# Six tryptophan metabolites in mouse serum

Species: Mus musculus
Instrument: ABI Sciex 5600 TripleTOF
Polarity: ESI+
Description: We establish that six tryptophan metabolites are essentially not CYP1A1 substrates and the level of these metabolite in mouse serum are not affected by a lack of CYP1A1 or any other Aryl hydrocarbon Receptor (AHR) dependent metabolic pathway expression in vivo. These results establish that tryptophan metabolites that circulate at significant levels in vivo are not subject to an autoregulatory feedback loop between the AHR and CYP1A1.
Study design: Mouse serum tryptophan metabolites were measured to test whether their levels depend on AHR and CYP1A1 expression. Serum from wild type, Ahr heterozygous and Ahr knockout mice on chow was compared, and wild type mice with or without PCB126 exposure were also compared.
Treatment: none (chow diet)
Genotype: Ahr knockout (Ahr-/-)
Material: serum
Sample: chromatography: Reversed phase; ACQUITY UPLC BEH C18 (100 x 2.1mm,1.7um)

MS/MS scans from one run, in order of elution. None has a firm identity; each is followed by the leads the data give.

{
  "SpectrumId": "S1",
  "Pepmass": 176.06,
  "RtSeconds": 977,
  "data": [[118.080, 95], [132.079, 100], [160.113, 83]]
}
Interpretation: Reads as inorganic or metal-containing ion. This scan alone may not settle the call. Confidence 0.78.

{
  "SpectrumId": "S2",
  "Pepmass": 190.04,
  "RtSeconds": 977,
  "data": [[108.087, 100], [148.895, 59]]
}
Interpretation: Reads as inorganic or metal-containing ion. This scan alone may not settle the call. Confidence 0.78.

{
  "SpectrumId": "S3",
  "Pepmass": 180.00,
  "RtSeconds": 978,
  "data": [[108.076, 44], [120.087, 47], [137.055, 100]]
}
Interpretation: Reads as inorganic or metal-containing ion. This scan alone may not settle the call. Confidence 0.78.

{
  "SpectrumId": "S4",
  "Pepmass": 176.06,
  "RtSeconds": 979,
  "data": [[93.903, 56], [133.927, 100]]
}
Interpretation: Reads as inorganic or metal-containing ion. This scan alone may not settle the call. Confidence 0.78.

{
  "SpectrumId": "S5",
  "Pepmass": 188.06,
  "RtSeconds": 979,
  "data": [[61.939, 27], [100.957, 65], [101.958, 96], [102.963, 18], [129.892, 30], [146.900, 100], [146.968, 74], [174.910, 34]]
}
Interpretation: Reads as inorganic or metal-containing ion. Confidence 0.80.

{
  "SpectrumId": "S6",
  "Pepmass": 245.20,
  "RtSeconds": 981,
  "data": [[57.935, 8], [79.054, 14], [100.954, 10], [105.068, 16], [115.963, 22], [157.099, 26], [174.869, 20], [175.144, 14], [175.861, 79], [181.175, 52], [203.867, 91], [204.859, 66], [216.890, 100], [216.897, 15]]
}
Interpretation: Reads as inorganic or metal-containing ion. This scan alone may not settle the call. Confidence 0.78.

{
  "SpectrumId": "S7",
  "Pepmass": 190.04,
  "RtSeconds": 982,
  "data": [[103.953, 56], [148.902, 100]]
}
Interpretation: Reads as inorganic or metal-containing ion. This scan alone may not settle the call. Confidence 0.78.

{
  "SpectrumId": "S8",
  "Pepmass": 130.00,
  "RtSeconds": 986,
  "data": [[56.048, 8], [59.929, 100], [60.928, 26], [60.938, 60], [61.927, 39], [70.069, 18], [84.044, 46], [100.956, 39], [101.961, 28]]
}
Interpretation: Reads as inorganic or metal-containing ion. Confidence 0.80.

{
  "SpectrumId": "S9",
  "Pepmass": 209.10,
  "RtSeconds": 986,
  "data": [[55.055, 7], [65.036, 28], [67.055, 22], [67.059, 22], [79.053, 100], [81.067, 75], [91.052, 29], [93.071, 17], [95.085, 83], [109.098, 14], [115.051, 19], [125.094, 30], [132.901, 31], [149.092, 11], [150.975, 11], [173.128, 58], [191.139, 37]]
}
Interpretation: Reads as inorganic or metal-containing ion. This scan alone may not settle the call. Confidence 0.78.

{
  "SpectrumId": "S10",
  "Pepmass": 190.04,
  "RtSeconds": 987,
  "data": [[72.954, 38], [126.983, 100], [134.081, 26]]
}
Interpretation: Reads as inorganic or metal-containing ion. This scan alone may not settle the call. Confidence 0.78.

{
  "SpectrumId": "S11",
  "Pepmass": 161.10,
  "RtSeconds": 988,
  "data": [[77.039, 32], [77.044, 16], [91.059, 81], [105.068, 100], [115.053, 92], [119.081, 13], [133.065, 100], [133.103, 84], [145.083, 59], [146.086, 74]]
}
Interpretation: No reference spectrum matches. No confident formula.

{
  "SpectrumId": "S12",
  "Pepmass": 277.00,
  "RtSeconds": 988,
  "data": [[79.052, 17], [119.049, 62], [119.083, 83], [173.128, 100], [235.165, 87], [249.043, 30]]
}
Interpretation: Reads as inorganic or metal-containing ion. This scan alone may not settle the call. Confidence 0.78.

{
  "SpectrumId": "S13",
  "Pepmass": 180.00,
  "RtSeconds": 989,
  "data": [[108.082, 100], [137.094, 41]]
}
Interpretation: Reads as inorganic or metal-containing ion. This scan alone may not settle the call. Confidence 0.78.

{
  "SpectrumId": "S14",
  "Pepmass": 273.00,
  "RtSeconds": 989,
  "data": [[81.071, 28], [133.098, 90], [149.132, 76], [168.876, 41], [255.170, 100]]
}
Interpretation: Reads as inorganic or metal-containing ion. This scan alone may not settle the call. Confidence 0.78.

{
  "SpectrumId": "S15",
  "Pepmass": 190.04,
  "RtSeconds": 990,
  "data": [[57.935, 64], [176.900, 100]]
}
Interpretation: Reads as inorganic or metal-containing ion. This scan alone may not settle the call. Confidence 0.78.

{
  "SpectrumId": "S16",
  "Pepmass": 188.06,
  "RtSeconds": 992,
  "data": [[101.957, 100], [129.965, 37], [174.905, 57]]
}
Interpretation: Reads as inorganic or metal-containing ion. This scan alone may not settle the call. Confidence 0.78.

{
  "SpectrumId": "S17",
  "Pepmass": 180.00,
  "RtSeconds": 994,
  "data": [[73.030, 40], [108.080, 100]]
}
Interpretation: Reads as inorganic or metal-containing ion. This scan alone may not settle the call. Confidence 0.78.

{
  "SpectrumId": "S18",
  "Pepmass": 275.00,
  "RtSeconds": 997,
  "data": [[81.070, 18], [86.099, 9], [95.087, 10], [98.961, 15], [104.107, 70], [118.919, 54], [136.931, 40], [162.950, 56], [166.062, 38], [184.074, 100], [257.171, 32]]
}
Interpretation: Reads as inorganic or metal-containing ion. This scan alone may not settle the call. Confidence 0.78.

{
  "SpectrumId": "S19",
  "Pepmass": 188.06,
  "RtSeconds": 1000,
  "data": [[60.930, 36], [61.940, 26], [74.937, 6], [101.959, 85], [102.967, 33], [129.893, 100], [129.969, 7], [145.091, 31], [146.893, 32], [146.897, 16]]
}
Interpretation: Reads as inorganic or metal-containing ion. Confidence 0.80.
